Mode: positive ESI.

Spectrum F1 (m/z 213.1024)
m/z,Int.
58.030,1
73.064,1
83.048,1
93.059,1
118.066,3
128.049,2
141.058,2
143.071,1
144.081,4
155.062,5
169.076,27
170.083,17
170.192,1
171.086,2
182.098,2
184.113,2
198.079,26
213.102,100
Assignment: Ion C13H13N2O+, likely [M+H]+ of C13H12N2O; structure open. This scan alone may not settle the call. Confidence 0.83. Elutes at 26.7 min.
Ranked candidates for C13H12N2O [M+H]+: Harmine, COc1ccc2c(c1)[nH]c1c(C)nccc12: 0.39 | 6-Methoxyharman, COc1ccc2[nH]c3c(C)nccc3c2c1: 0.09 | other: 0.52
Annotated peaks: m/z 58.030 C2H4NO+ | m/z 83.048 C5H7O+ | m/z 128.049 C9H6N+ (loss of C4H7NO) | m/z 144.081 C10H10N+ (loss of C3H3NO) | m/z 169.076 C11H9N2+ (loss of C2H4O) | m/z 198.079 C12H10N2O+• | m/z 213.102 C13H13N2O+ (precursor)

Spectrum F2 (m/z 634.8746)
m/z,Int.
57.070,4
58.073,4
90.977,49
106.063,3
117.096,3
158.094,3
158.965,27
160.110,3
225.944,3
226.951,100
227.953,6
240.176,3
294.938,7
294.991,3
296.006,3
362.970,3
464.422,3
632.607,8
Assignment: Reads as inorganic or metal-containing ion. Confidence 0.80. Elutes at 26.7 min.

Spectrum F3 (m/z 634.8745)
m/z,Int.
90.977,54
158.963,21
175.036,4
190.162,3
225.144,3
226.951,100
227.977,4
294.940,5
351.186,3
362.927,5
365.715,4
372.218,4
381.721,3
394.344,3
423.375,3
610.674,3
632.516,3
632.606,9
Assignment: Reads as inorganic or metal-containing ion. Confidence 0.80. Elutes at 26.7 min.

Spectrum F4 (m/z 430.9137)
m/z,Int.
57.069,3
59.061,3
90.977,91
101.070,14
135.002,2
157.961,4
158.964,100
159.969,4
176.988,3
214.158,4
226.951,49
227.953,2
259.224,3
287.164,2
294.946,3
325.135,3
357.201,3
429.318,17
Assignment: Probably not a sample metabolite as such: salt cluster ion, C6H6O12Na7+. Confidence 0.84. Elutes at 26.7 min.

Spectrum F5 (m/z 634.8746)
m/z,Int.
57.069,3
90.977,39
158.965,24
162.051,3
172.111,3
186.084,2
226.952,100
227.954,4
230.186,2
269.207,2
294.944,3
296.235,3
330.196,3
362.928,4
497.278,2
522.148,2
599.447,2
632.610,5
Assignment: Reads as inorganic or metal-containing ion. Confidence 0.80. Elutes at 26.7 min.

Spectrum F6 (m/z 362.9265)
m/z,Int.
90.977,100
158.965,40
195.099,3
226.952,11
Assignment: Probably not a sample metabolite as such: salt cluster ion, C5H5O10Na6+. Confidence 0.94. Elutes at 26.7 min.

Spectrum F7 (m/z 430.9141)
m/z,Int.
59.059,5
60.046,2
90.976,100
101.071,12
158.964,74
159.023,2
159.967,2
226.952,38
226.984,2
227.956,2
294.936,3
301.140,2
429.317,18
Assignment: Probably not a sample metabolite as such: salt cluster ion, C6H6O12Na7+. Confidence 0.84. Elutes at 26.8 min.

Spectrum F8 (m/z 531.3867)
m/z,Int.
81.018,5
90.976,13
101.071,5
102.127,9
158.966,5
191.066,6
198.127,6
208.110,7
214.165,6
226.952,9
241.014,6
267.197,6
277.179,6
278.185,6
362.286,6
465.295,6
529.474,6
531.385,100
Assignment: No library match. No formula scored well. Low-mass fragments fit 102.127 C6H16N+, 101.071 C4H9N2O+. Elutes at 26.8 min.

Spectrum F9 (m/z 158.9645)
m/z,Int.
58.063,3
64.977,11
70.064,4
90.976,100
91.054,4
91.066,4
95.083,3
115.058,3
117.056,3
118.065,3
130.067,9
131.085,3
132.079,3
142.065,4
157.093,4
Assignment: Reads as inorganic or metal-containing ion. Confidence 0.80. Elutes at 26.8 min.

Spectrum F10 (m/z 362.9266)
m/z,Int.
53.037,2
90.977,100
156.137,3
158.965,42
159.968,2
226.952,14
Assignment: Probably not a sample metabolite as such: salt cluster ion, C5H5O10Na6+. Confidence 0.94. Elutes at 26.8 min.

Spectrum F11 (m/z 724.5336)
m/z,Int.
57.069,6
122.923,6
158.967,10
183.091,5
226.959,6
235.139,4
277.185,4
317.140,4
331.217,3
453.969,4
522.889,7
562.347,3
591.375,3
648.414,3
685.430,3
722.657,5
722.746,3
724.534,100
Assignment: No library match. No formula scored well. Low-mass fragments fit 57.069 C4H9+. Elutes at 26.8 min.

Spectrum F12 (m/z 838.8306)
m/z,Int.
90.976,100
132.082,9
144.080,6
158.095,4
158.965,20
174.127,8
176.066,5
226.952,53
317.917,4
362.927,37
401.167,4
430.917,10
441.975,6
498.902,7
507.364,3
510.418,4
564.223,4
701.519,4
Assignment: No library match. No formula scored well. Low-mass fragments fit 174.127 C12H16N+, 144.080 C10H10N+, 132.082 C9H10N+. Elutes at 26.8 min.

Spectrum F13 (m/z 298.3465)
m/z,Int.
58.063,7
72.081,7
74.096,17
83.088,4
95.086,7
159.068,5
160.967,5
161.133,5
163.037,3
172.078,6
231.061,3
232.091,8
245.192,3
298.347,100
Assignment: Composition C20H44N+; not identified further. Elutes at 26.8 min.

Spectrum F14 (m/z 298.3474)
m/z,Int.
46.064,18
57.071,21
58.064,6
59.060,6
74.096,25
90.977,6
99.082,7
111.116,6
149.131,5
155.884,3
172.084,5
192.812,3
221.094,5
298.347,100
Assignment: Composition C20H44N+; not identified further. Elutes at 26.8 min.

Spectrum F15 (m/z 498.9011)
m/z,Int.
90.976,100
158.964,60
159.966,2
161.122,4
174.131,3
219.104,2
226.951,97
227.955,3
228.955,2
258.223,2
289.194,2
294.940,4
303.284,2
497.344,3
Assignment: Probably not a sample metabolite as such: salt cluster ion, C7H3O10F6Na6+. Confidence 0.96. Elutes at 26.8 min.

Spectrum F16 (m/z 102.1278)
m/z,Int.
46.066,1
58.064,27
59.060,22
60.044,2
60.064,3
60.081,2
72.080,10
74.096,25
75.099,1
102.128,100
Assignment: Likely Triethylamine, CCN(CC)CC (C6H15N, [M+H]+). Class: Organonitrogen compounds. Confidence 0.74. Elutes at 26.8 min.
Ranked candidates for C6H15N [M+H]+: Triethylamine, CCN(CC)CC: 0.74 | other: 0.26
Annotated peaks: m/z 58.064 C3H8N+ (loss of C3H8) | m/z 60.081 C3H10N+ (loss of C3H6) | m/z 72.080 C4H10N+ (loss of C2H6) | m/z 74.096 C4H12N+ (loss of C2H4) | m/z 102.128 C6H16N+ (precursor)

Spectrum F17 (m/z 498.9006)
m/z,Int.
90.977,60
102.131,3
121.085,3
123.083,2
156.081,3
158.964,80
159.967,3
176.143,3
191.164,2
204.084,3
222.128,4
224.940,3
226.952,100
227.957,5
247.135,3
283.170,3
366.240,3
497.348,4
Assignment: Probably not a sample metabolite as such: salt cluster ion, C7H3O10F6Na6+. Confidence 0.96. Elutes at 26.8 min.

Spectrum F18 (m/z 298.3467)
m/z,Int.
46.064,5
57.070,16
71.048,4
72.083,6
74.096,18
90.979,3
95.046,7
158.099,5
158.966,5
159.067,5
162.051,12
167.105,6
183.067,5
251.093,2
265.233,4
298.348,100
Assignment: Composition C20H44N+; not identified further. Elutes at 26.8 min.

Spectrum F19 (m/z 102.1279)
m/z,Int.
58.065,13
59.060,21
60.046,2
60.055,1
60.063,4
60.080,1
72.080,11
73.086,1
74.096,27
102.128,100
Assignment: Likely Triethylamine, CCN(CC)CC (C6H15N, [M+H]+). Class: Organonitrogen compounds. Confidence 0.72. Elutes at 26.8 min.
Ranked candidates for C6H15N [M+H]+: Triethylamine, CCN(CC)CC: 0.72 | other: 0.28
Annotated peaks: m/z 58.065 C3H8N+ (loss of C3H8) | m/z 72.080 C4H10N+ (loss of C2H6) | m/z 74.096 C4H12N+ (loss of C2H4) | m/z 102.128 C6H16N+ (precursor)

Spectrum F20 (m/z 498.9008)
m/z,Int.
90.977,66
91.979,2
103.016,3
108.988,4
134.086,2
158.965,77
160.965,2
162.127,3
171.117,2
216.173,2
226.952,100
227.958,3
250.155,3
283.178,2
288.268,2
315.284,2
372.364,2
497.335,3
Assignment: Probably not a sample metabolite as such: salt cluster ion, C7H3O10F6Na6+. Confidence 0.96. Elutes at 26.8 min.

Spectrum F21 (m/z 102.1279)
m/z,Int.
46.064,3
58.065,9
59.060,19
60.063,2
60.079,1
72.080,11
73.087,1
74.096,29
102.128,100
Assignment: Likely Triethylamine, CCN(CC)CC (C6H15N, [M+H]+). Class: Organonitrogen compounds. Confidence 0.73. Elutes at 26.8 min.
Ranked candidates for C6H15N [M+H]+: Triethylamine, CCN(CC)CC: 0.73 | other: 0.27
Annotated peaks: m/z 58.065 C3H8N+ (loss of C3H8) | m/z 72.080 C4H10N+ (loss of C2H6) | m/z 74.096 C4H12N+ (loss of C2H4) | m/z 102.128 C6H16N+ (precursor)

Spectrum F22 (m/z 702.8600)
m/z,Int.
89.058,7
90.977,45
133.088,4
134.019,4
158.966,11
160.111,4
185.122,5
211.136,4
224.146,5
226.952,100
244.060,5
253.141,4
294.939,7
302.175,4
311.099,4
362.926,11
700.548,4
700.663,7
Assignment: Probably not a sample metabolite as such: salt cluster ion, C7H14O21P2Na9+. This scan alone may not settle the call. Confidence 0.78. Elutes at 26.8 min.

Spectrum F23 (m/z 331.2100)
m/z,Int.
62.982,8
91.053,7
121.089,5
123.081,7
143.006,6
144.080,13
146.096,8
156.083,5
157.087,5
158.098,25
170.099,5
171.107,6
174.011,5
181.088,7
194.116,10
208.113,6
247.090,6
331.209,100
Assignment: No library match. No formula scored well. Low-mass fragments fit 146.096 C10H12N+, 123.081 C8H11O+. Elutes at 26.8 min.

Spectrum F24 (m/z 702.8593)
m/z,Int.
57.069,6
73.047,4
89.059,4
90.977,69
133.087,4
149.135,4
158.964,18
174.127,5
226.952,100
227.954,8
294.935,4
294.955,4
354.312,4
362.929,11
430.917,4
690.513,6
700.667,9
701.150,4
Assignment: Probably not a sample metabolite as such: salt cluster ion, C7H14O21P2Na9+. This scan alone may not settle the call. Confidence 0.79. Elutes at 26.8 min.

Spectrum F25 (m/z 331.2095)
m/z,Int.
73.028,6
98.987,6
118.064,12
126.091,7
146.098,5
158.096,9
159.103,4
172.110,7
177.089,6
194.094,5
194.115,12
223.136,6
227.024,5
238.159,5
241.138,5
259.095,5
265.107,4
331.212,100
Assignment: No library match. No formula scored well. Low-mass fragments fit 73.028 C3H5O2+. Elutes at 26.8 min.

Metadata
Source: Pseudomonas aeruginosa
MS platform: timsTOF Pro
Method: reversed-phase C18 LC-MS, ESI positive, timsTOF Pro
Time: grown to OD600 about 2
Strain: isolate ZG316717
Medium: LB medium
Extract: methanol
Material: bacterial cell pellet
Study: Pseudomonas aeruginosa clinical isolates
